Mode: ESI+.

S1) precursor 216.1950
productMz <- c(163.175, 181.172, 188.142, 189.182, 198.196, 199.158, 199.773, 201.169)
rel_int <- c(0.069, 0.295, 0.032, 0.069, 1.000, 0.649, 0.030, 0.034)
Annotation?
Tentative composition C12H26NO2+. Much of the strong signal is not assigned to this ion. RT 334 s.

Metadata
Species: Homo sapiens
Instrument: LTQ Orbitrap Velos
Material: primary lung fibroblasts
Treatment: mock infection (control)
Time: 12 h
Method: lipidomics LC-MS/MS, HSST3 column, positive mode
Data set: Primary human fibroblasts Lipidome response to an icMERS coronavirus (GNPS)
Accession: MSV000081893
